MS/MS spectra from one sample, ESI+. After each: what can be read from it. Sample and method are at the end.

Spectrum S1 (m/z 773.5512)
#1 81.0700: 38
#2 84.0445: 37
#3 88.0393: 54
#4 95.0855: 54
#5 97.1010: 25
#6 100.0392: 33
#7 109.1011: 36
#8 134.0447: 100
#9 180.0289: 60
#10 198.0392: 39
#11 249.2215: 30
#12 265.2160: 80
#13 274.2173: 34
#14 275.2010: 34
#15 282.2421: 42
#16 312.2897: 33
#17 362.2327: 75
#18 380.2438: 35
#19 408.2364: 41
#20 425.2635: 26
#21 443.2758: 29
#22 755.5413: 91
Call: Neutral losses: H2O to 755.5413. By mass alone: 109.1011 C8H13+, 100.0392 C4H6NO2+, 97.1010 C7H13+, 95.0855 C7H11+, 88.0393 C3H6NO2+, 84.0445 C4H6NO+, 81.0700 C6H9+. Commonly read as 84.0445 (glutamate or glutamine fragment), though other structures fit. No confident formula. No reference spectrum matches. Eluted at 548 s.

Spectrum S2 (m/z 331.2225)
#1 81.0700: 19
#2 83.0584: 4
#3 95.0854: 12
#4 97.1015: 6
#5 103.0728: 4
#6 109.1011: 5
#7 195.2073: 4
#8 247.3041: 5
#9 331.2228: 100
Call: Tentative composition C19H32NaO3+. Another ion of the same compound would help confirm this. (p = 0.68). Eluted at 380 s.
Assigned peaks: 81.0700: C6H9+; 95.0854: C7H11+; 97.1015: C7H13+; 109.1011: C8H13+; 331.2228: precursor

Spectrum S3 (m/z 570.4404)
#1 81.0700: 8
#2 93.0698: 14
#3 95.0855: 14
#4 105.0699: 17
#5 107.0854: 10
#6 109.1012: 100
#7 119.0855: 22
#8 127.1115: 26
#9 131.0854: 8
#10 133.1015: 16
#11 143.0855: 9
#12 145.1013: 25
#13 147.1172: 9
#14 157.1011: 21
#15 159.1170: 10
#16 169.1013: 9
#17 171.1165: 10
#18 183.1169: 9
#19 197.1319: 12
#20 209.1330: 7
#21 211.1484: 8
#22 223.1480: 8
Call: By mass alone: 171.1165 C13H15+, 169.1013 C13H13+, 159.1170 C12H15+, 157.1011 C12H13+, 147.1172 C11H15+, 145.1013 C11H13+, 143.0855 C11H11+, 133.1015 C10H13+, 131.0854 C10H11+, 127.1115 C8H15O+, 119.0855 C9H11+, 109.1012 C8H13+, 107.0854 C8H11+, 105.0699 C8H9+, 95.0855 C7H11+, 93.0698 C7H9+, 81.0700 C6H9+. No confident formula. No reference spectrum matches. Eluted at 627 s.

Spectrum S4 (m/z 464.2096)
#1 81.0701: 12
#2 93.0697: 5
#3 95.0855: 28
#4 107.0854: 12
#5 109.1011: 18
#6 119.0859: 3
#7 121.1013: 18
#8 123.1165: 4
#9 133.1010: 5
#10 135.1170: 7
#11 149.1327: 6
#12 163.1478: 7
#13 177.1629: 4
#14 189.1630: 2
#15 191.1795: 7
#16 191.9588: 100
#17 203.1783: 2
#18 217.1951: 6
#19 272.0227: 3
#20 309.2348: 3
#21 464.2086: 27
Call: By mass alone: 163.1478 C12H19+, 149.1327 C11H17+, 135.1170 C10H15+, 121.1013 C9H13+, 109.1011 C8H13+, 107.0854 C8H11+, 95.0855 C7H11+, 93.0697 C7H9+, 81.0701 C6H9+. No confident formula. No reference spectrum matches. Eluted at 379 s.

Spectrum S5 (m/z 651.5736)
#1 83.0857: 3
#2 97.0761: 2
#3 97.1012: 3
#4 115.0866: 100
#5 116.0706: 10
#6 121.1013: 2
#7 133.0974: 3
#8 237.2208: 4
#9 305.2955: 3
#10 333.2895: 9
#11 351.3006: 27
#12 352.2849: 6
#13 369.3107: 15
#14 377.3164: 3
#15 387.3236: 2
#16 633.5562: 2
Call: By mass alone: 116.0706 C5H10NO2+, 115.0866 C5H11N2O+. No confident formula. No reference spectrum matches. Eluted at 653 s.

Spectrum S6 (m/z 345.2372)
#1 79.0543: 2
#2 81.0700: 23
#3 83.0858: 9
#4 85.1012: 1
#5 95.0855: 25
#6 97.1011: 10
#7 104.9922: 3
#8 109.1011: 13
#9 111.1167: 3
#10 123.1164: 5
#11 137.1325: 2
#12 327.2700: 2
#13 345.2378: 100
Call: By mass alone: 137.1325 C10H17+, 123.1164 C9H15+, 111.1167 C8H15+, 109.1011 C8H13+, 97.1011 C7H13+, 95.0855 C7H11+, 85.1012 C6H13+, 83.0858 C6H11+, 81.0700 C6H9+, 79.0543 C6H7+. Candidate ion formulas, none certain: C17H33N2O5+, score 0.42. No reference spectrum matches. Eluted at 416 s.

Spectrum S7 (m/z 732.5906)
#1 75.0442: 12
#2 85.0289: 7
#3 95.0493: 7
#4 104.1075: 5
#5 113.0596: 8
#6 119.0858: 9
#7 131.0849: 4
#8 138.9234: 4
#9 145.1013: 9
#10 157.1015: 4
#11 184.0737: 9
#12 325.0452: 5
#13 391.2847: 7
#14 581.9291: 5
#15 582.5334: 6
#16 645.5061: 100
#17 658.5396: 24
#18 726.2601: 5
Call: By mass alone: 145.1013 C11H13+, 119.0858 C9H11+, 113.0596 C6H9O2+, 104.1075 C5H14NO+, 95.0493 C6H7O+, 85.0289 C4H5O2+, 75.0442 C3H7O2+. No confident formula. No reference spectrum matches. Eluted at 419 s.

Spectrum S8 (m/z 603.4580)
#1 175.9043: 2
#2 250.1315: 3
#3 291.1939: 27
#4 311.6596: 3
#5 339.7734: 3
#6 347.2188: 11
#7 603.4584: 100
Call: Tentative composition C35H64NaO6+. Eluted at 636 s.
Assigned peaks: 291.1939: C16H28NaO3+; 347.2188: C19H32NaO4+; 603.4584: precursor

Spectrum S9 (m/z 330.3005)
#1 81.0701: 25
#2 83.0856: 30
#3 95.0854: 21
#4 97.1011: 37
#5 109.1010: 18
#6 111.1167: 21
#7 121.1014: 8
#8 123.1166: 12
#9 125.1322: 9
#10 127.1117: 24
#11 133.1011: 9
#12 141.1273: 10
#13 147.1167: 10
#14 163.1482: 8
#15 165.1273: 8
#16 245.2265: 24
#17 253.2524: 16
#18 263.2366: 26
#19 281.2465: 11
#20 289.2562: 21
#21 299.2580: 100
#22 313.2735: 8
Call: Likely formula C19H36O3 ([M+NH4]+, ion C19H40NO3+). Class: Fatty Acyls. (p = 0.74). Eluted at 441 s.
Assigned peaks: 81.0701: C6H9+; 83.0856: C6H11+; 95.0854: C7H11+; 97.1011: C7H13+; 109.1010: C8H13+; 111.1167: C8H15+; 121.1014: C9H13+; 123.1166: C9H15+; 125.1322: C9H17+; 127.1117: C8H15O+; 133.1011: C10H13+; 141.1273: C9H17O+; 147.1167: C11H15+; 163.1482: C12H19+; 165.1273: C11H17O+; 245.2265: C18H29+ (CH11NO3 lost); 253.2524: C17H33O+ (C2H7NO2 lost); 263.2366: C18H31O+ (CH9NO2 lost); 281.2465: C18H33O2+ (CH7NO lost); 299.2580: C18H35O3+ (CH5N lost); 313.2735: C19H37O3+ (NH3 lost)

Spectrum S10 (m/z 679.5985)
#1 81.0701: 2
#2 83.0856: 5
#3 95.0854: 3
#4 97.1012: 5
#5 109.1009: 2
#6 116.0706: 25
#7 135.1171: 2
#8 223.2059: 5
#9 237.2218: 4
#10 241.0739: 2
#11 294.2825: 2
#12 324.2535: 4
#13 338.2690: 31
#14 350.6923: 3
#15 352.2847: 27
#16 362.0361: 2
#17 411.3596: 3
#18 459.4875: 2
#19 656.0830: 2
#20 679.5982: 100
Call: Candidate ion formulas, none certain: C41H79N2O5+, score 0.73. Assuming C41H79N2O5+: main product ions: 411.3596 C24H47N2O3+, 352.2847 C21H38NO3+, 338.2690 C20H36NO3+, 324.2535 C19H34NO3+, 237.2218 C16H29O+, 223.2059 C15H27O+, 135.1171 C10H15+, 116.0706 C5H10NO2+, 109.1009 C8H13+, 97.1012 C7H13+, 95.0854 C7H11+, 83.0856 C6H11+, 81.0701 C6H9+. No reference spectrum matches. Eluted at 640 s.

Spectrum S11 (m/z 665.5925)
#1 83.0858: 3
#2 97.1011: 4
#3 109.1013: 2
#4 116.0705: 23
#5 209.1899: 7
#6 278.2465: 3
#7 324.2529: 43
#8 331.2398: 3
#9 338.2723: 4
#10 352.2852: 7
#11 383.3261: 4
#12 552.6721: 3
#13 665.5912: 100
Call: By mass alone: 116.0705 C5H10NO2+, 109.1013 C8H13+, 97.1011 C7H13+, 83.0858 C6H11+. No confident formula. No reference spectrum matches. Eluted at 591 s.

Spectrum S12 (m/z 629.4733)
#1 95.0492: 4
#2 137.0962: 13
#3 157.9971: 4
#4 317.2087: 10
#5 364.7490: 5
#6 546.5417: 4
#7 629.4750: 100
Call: Tentative composition C37H66NaO6+. Eluted at 619 s.
Assigned peaks: 95.0492: C6H7O+; 137.0962: C9H13O+; 317.2087: C18H30NaO3+; 629.4750: precursor

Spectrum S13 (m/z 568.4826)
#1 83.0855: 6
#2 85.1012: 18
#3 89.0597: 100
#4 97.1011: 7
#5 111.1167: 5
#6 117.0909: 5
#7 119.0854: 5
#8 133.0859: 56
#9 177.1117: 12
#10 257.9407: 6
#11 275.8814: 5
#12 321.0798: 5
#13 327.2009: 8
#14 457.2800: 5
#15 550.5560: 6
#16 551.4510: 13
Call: By mass alone: 133.0859 C6H13O3+, 97.1011 C7H13+, 89.0597 C4H9O2+, 85.1012 C6H13+, 83.0855 C6H11+. Commonly read as 133.0859 (polyethylene glycol unit), 89.0597 (polyethylene glycol unit), though other structures fit. No confident formula. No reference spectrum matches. Eluted at 483 s.

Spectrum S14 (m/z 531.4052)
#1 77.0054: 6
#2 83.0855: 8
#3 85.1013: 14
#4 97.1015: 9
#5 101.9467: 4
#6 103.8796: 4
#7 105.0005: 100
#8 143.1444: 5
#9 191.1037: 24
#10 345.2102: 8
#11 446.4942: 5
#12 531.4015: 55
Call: By mass alone: 97.1015 C7H13+, 85.1013 C6H13+, 83.0855 C6H11+. No confident formula. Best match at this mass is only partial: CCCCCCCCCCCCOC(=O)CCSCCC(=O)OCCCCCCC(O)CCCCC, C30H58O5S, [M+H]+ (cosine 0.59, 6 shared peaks). Eluted at 631 s.

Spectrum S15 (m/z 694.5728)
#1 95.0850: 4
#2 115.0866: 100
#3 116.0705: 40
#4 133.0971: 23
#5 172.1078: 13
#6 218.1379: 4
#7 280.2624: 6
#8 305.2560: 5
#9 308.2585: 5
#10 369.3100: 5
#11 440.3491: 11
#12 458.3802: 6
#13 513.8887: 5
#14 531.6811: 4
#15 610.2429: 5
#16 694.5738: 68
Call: By mass alone: 172.1078 C7H14N3O2+, 133.0971 C5H13N2O2+, 116.0705 C5H10NO2+, 115.0866 C5H11N2O+. Candidate ion formulas, none certain: C40H76N3O6+, score 0.16. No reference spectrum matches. Eluted at 590 s.

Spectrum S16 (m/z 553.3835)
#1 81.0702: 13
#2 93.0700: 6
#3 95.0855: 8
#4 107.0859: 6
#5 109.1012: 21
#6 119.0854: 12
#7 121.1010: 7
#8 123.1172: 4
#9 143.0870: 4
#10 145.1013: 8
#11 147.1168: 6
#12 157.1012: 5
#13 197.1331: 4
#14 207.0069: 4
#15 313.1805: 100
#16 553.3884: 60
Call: By mass alone: 157.1012 C12H13+, 147.1168 C11H15+, 145.1013 C11H13+, 121.1010 C9H13+, 119.0854 C9H11+, 109.1012 C8H13+, 107.0859 C8H11+, 95.0855 C7H11+, 93.0700 C7H9+, 81.0702 C6H9+. No confident formula. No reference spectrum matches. Eluted at 630 s.

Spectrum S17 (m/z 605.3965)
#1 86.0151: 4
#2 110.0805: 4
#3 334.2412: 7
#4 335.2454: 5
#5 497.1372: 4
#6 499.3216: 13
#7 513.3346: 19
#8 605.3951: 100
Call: Likely formula C40H54O3 ([M+Na]+, ion C40H54NaO3+). Class: Prenol lipids. Another ion of the same compound would help confirm this. (p = 0.89). Eluted at 540 s.
Assigned peaks: 499.3216: C34H43O3+; 605.3951: precursor

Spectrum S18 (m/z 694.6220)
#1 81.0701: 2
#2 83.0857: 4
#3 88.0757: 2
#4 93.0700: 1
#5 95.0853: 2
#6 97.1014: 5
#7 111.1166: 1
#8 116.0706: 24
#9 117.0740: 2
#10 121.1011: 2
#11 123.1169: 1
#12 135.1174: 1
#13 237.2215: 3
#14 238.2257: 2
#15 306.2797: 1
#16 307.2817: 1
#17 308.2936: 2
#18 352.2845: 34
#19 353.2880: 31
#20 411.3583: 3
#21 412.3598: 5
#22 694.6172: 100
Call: By mass alone: 121.1011 C9H13+, 116.0706 C5H10NO2+, 97.1014 C7H13+, 95.0853 C7H11+, 88.0757 C4H10NO+, 83.0857 C6H11+, 81.0701 C6H9+. No confident formula. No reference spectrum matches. Eluted at 656 s.

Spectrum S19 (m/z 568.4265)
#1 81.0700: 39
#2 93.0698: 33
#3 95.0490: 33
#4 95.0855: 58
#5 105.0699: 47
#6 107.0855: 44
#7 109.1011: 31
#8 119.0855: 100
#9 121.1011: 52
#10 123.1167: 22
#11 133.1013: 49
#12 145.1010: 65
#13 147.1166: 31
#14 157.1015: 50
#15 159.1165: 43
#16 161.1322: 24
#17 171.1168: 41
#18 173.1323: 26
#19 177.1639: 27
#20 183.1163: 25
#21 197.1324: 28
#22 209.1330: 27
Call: By mass alone: 173.1323 C13H17+, 171.1168 C13H15+, 161.1322 C12H17+, 159.1165 C12H15+, 157.1015 C12H13+, 147.1166 C11H15+, 145.1010 C11H13+, 133.1013 C10H13+, 123.1167 C9H15+, 121.1011 C9H13+, 119.0855 C9H11+, 109.1011 C8H13+, 107.0855 C8H11+, 105.0699 C8H9+, 95.0855 C7H11+, 95.0490 C6H7O+, 93.0698 C7H9+, 81.0700 C6H9+. Candidate ion formulas, none certain: C38H54N3O+, score 0.24. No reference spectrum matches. Eluted at 628 s.

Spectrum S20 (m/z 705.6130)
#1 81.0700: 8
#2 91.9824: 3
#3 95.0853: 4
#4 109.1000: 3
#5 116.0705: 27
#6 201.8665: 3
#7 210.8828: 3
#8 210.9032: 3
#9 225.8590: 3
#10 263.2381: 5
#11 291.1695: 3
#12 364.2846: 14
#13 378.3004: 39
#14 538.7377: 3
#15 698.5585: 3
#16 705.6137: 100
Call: Candidate ion formulas, none certain: C43H81N2O5+, score 0.74. Assuming C43H81N2O5+: peaks explained: 378.3004 C23H40NO3+, 364.2846 C22H38NO3+, 291.1695 C16H23N2O3+, 116.0705 C5H10NO2+, 95.0853 C7H11+, 81.0700 C6H9+. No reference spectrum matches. Eluted at 641 s.

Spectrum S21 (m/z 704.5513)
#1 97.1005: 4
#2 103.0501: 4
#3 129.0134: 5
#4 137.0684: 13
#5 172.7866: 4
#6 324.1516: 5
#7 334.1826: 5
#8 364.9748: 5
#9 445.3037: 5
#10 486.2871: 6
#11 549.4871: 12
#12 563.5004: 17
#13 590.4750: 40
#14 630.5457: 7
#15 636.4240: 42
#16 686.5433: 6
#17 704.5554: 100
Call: Likely formula C39H75N3O6 ([M+Na]+, ion C39H75N3NaO6+). Another ion of the same compound would help confirm this. (p = 0.72). Eluted at 602 s.
Assigned peaks: 97.1005: C7H13+; 103.0501: C3H7N2O2+; 137.0684: C5H10N2NaO+; 324.1516: C13H23N3NaO5+; 445.3037: C24H42N2NaO4+; 590.4750: C34H65NNaO5+; 630.5457: C38H73NNaO4+ (CH2N2O2 lost); 686.5433: C39H73N3NaO5+ (H2O lost); 704.5554: precursor

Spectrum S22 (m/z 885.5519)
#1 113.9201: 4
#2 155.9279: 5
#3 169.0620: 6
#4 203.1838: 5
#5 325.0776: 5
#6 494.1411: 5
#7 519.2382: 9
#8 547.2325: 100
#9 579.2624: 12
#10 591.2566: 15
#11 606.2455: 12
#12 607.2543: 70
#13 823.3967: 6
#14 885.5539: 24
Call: [M+H]+ of C55H72N4O6; a weak lead is Pheophytin-b, C=Cc1c(C)c2cc3nc(c4c5[nH]c(cc6nc(cc1[nH]2)C(C=O)=C6CC)c(C)c5C(=O)C4C(=O)OC)C(CCC(=O)OCC=C(C)CCCC(C)CCCC(C)CCCC(C)C)C3C or something close to it. Class: Tetrapyrroles and derivatives. (p = 0.64). Eluted at 629 s.
Assigned peaks: 519.2382: C32H31N4O3+; 547.2325: C33H31N4O4+; 606.2455: C35H34N4O6+•; 607.2543: C35H35N4O6+; 885.5539: precursor
Candidates for C55H72N4O6 [M+H]+, with the chance of each: 0.64 Pheophytin-b, C=Cc1c(C)c2cc3nc(c4c5[nH]c(cc6nc(cc1[nH]2)C(C=O)=C6CC)c(C)c5C(=O)C4C(=O)OC)C(CCC(=O)OCC=C(C)CCCC(C)CCCC(C)CCCC(C)C)C3C; 0.36 other

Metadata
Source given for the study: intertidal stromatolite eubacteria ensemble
Acquired on: Q Exactive
Preparation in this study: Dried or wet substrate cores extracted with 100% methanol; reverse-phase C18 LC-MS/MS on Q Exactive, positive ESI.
This injection: setting: Lower of pool; material: stromatolite substrate core; method: C18 reverse phase, positive ESI, Q Exactive; core depth: bottom; extract: methanol (100%); time: day 2
Title: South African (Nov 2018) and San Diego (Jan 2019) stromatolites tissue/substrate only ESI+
